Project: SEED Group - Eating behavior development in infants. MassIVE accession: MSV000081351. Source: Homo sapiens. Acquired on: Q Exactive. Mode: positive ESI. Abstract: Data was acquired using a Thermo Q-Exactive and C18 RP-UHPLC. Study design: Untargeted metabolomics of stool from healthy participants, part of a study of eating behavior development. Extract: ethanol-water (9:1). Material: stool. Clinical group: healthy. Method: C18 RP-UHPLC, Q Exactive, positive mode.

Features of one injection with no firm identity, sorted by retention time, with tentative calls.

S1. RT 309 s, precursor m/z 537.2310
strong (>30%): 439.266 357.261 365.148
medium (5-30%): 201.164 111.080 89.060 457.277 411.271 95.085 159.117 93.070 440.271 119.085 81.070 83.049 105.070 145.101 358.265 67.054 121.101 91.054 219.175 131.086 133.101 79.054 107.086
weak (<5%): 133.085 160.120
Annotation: Best ion formula, uncertain: C22H42NaO11S+. (p = 0.76).
Annotated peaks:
67.054 = C5H7+
79.054 = C6H7+
81.070 = C6H9+
83.049 = C5H7O+
89.060 = C4H9O2+
91.054 = C7H7+
93.070 = C7H9+
95.085 = C7H11+
105.070 = C8H9+
107.086 = C8H11+
111.080 = C7H11O+
119.085 = C9H11+
121.101 = C9H13+
131.086 = C10H11+
145.101 = C11H13+
159.117 = C12H15+
201.164 = C15H21+
357.261 = C18H38NaO5+
411.271 = C21H40NaO6+
439.266 = C22H40NaO7+ (H2O4S lost)
457.277 = C22H42NaO8+ (SO3 lost)
Structure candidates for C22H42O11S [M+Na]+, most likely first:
CCCCCCCCCCOCCOCCOCCOCCOC(=O)CC(C(=O)O)S(=O)(=O)O (in silico) 0.10
CCCCCCCCCCOCCOCCOCCOCCOC(=O)C(CC(=O)O)S(=O)(=O)O (in silico) 0.06
O=C(CC(C(=O)O)S(=O)(=O)O)OCCCCCCCCCCCCOCCOCCOCCO 0.04
something else 0.80

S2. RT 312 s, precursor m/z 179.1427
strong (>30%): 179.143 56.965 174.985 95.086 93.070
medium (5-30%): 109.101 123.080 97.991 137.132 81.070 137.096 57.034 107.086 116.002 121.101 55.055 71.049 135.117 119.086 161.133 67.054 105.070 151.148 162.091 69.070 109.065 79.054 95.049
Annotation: Composition C12H19O+; not identified further. (p = 1.00).
Annotated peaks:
55.055 = C4H7+
57.034 = C3H5O+
67.054 = C5H7+
69.070 = C5H9+
71.049 = C4H7O+
79.054 = C6H7+
81.070 = C6H9+ (C6H10O lost)
93.070 = C7H9+ (C5H10O lost)
95.049 = C6H7O+ (C6H12 lost)
95.086 = C7H11+ (C5H8O lost)
105.070 = C8H9+ (C4H10O lost)
107.086 = C8H11+ (C4H8O lost)
109.065 = C7H9O+ (C5H10 lost)
109.101 = C8H13+ (C4H6O lost)
119.086 = C9H11+ (C3H8O lost)
121.101 = C9H13+ (C3H6O lost)
123.080 = C8H11O+ (C4H8 lost)
135.117 = C10H15+ (C2H4O lost)
137.096 = C9H13O+ (C3H6 lost)
137.132 = C10H17+ (C2H2O lost)
151.148 = C11H19+ (CO lost)
161.133 = C12H17+ (H2O lost)
179.143 = C12H19O+ (precursor)

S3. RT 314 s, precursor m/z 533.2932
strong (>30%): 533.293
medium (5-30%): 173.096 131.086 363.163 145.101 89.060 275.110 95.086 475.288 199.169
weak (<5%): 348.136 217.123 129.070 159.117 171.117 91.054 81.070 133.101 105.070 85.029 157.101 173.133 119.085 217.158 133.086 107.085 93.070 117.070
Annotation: Best ion formula, uncertain: C24H46NaO11+. (p = 0.67).
Annotated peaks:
81.070 = C6H9+
85.029 = C4H5O2+
89.060 = C4H9O2+
91.054 = C7H7+
93.070 = C7H9+
95.086 = C7H11+
105.070 = C8H9+
107.085 = C8H11+
117.070 = C9H9+
119.085 = C9H11+
129.070 = C10H9+
131.086 = C10H11+
145.101 = C11H13+
157.101 = C12H13+
159.117 = C12H15+
171.117 = C13H15+
173.096 = C12H13O+
173.133 = C13H17+
199.169 = C12H23O2+
217.123 = C14H17O2+
217.158 = C15H21O+
275.110 = C10H20NaO7+
363.163 = C14H28NaO9+
533.293 = C24H46NaO11+ (precursor)
Structure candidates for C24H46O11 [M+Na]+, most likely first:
CCCCCCCC(=O)OCCOCCOCCOCCOCCOCCOCCOCC(=O)O 0.38
something else 0.62

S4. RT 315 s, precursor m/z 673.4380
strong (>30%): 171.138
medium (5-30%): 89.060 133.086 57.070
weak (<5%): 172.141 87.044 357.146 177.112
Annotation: Tentatively CCCCCCCC(=O)OCCOCCOCCOCCOCCOCCOCCOCCOCCOCCOCCOCCO (C32H64O14, [M+H]+). Class: Fatty Acyls. (p = 0.68).
Annotated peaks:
57.070 = C4H9+
89.060 = C4H9O2+
171.138 = C10H19O2+
Structure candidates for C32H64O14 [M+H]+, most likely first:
CCCCCCCC(=O)OCCOCCOCCOCCOCCOCCOCCOCCOCCOCCOCCOCCO 0.68
CCCCC(CC)C(=O)OCCOCCOCCOCCOCCOCCOCCOCCOCCOCCOCCOCCO 0.08
something else 0.24

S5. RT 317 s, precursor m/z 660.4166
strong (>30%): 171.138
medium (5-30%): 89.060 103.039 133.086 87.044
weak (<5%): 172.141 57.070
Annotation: Likely CCCCCCCC(=O)OCCOCCOCCOCCOCCOCCOCCOCCOCCOCCOCC(=O)O (C30H58O14, [M+NH4]+). Class: Carboxylic acids and derivatives. (p = 0.72).
Annotated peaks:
87.044 = C4H7O2+
89.060 = C4H9O2+
103.039 = C4H7O3+
171.138 = C10H19O2+
Structure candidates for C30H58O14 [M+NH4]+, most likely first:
CCCCCCCC(=O)OCCOCCOCCOCCOCCOCCOCCOCCOCCOCCOCC(=O)O 0.72
something else 0.28

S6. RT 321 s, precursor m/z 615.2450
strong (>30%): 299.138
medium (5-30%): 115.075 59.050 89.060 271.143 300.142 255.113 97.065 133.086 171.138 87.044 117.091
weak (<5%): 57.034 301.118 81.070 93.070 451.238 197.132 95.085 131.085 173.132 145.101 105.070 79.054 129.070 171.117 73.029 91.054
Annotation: Small ions: 171.138 C10H19O2+, 117.091 C6H13O2+, 115.075 C6H11O2+, 97.065 C6H9O+, 89.060 C4H9O2+, 87.044 C4H7O2+, 59.050 C3H7O+.

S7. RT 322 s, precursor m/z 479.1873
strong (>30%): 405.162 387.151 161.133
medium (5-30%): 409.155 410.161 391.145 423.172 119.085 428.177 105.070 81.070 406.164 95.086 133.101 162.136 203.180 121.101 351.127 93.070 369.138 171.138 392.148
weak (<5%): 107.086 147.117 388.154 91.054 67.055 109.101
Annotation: Small ions: 171.138 C10H19O2+, 161.133 C12H17+, 121.101 C9H13+, 119.085 C9H11+, 105.070 C8H9+, 95.086 C7H11+, 93.070 C7H9+, 81.070 C6H9+.

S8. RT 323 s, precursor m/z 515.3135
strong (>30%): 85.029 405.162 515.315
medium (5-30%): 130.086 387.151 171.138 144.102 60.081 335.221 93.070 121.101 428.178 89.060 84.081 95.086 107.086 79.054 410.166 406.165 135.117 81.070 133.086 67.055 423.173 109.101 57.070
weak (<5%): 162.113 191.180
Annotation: Small ions: 171.138 C10H19O2+, 144.102 C7H14NO2+, 135.117 C10H15+, 130.086 C6H12NO2+, 121.101 C9H13+, 109.101 C8H13+, 107.086 C8H11+, 95.086 C7H11+, 93.070 C7H9+, 89.060 C4H9O2+, 85.029 C4H5O2+, 84.081 C5H10N+, 81.070 C6H9+, 79.054 C6H7+, 67.055 C5H7+, 60.081 C3H10N+, 57.070 C4H9+.

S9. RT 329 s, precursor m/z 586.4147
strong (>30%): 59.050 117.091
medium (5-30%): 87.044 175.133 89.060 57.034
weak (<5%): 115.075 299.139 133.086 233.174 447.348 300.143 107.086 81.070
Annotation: C28H60NO11+; most likely C28H56O11 as [M+NH4]+. No structure assigned. (p = 0.83).
Annotated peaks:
57.034 = C3H5O+
59.050 = C3H7O+
87.044 = C4H7O2+
89.060 = C4H9O2+
117.091 = C6H13O2+
175.133 = C9H19O3+

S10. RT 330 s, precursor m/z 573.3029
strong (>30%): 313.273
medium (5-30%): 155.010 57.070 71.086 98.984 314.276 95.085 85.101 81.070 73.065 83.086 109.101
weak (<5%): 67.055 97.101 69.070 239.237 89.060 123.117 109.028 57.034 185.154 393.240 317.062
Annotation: Probably LPI 16:0, C25H49O12P, as [M+H]+. (p = 0.78).
Annotated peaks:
57.070 = C4H9+
71.086 = C5H11+
73.065 = C4H9O+
81.070 = C6H9+
83.086 = C6H11+
85.101 = C6H13+
95.085 = C7H11+
98.984 = H4O4P+
109.101 = C8H13+
155.010 = C3H8O5P+
313.273 = C19H37O3+

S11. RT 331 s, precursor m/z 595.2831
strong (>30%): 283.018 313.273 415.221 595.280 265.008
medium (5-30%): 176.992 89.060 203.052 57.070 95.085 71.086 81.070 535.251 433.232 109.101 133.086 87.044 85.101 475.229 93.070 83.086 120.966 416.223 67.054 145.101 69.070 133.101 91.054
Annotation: Mass differences fit C6H10O5 to 433.232, C6H12O6 to 415.221. Small ions: 145.101 C11H13+, 109.101 C8H13+, 95.085 C7H11+, 93.070 C7H9+, 91.054 C7H7+, 89.060 C4H9O2+, 87.044 C4H7O2+, 85.101 C6H13+, 83.086 C6H11+, 81.070 C6H9+, 71.086 C5H11+, 69.070 C5H9+, 67.054 C5H7+, 57.070 C4H9+. Ranked ion formulas (unconfirmed): C25H49NaO12P+, score 0.41.

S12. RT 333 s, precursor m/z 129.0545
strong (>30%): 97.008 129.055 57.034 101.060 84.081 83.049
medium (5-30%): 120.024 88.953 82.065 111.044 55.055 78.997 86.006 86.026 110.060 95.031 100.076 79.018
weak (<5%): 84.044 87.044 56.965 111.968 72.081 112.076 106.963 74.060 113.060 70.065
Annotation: Mass differences fit H2O to 111.044, CO to 101.060, CH2O2 to 83.049, C2H2O3 to 55.055. Small ions: 111.044 C6H7O2+, 101.060 C5H9O2+, 83.049 C5H7O+, 57.034 C3H5O+, 55.055 C4H7+.

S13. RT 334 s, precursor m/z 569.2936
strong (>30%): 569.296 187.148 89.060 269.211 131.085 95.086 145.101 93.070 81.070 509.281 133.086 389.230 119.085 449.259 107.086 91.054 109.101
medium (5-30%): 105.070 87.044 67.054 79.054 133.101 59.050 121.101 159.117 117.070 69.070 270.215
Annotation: Mass differences fit C6H12O6 to 389.230. Small ions: 159.117 C12H15+, 145.101 C11H13+, 131.085 C10H11+, 121.101 C9H13+, 119.085 C9H11+, 117.070 C9H9+, 109.101 C8H13+, 107.086 C8H11+, 105.070 C8H9+, 95.086 C7H11+, 93.070 C7H9+, 91.054 C7H7+, 89.060 C4H9O2+, 87.044 C4H7O2+, 81.070 C6H9+, 79.054 C6H7+, 69.070 C5H9+, 67.054 C5H7+, 59.050 C3H7O+.

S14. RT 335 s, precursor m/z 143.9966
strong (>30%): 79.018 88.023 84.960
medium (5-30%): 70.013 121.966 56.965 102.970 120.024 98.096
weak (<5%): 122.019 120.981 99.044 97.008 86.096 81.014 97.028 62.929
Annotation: Small ions: 79.018 C5H3O+.

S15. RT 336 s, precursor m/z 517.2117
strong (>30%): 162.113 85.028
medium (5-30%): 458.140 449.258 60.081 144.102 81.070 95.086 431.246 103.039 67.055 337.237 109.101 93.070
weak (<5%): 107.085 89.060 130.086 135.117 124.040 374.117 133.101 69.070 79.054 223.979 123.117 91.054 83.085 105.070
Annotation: Small ions: 162.113 C7H16NO3+, 144.102 C7H14NO2+, 109.101 C8H13+, 103.039 C4H7O3+, 95.086 C7H11+, 93.070 C7H9+, 85.028 C4H5O2+, 81.070 C6H9+, 67.055 C5H7+, 60.081 C3H10N+. Ranked ion formulas (unconfirmed): C33H29N2O4+, score 0.29.

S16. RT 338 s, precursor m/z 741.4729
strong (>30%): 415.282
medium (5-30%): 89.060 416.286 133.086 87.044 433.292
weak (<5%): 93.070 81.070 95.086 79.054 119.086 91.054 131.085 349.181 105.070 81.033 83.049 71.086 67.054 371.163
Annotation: Small ions: 89.060 C4H9O2+, 87.044 C4H7O2+.

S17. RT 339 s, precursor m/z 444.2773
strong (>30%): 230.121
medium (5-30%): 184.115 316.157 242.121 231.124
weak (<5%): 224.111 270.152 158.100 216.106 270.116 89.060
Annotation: Ranked ion formulas (unconfirmed): C23H42NO5S+, score 0.88. Under C23H42NO5S+: fragments: 316.157 C15H26NO4S+, 270.152 C14H24NO2S+, 242.121 C12H20NO2S+, 230.121 C11H20NO2S+, 224.111 C12H18NOS+, 184.115 C10H18NS+, 158.100 C8H16NS+.

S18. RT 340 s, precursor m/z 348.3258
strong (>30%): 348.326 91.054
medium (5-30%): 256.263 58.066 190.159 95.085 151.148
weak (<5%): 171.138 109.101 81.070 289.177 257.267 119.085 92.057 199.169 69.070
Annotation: C23H42NO+; most likely C23H42NO as [M]+. No structure assigned. Class: Benzene and substituted derivatives. (p = 0.90).
Annotated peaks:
58.066 = C3H8N+
81.070 = C6H9+
91.054 = C7H7+
95.085 = C7H11+
109.101 = C8H13+
119.085 = C9H11+
151.148 = C11H19+
190.159 = C13H20N+
256.263 = C16H34NO+ (C7H8 lost)
348.326 = C23H42NO+ (precursor)
Structure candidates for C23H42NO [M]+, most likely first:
C[N+](C)(CCCCCCCCCCCCCCO)Cc1ccccc1 (in silico) 0.18
something else 0.82

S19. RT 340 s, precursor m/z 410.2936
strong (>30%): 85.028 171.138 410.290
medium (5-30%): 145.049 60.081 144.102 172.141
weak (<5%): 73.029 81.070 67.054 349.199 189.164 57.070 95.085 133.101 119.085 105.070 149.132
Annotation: Small ions: 171.138 C10H19O2+, 144.102 C7H14NO2+, 85.028 C4H5O2+, 60.081 C3H10N+. Ranked ion formulas (unconfirmed): C20H44NO5S+, score 0.08.
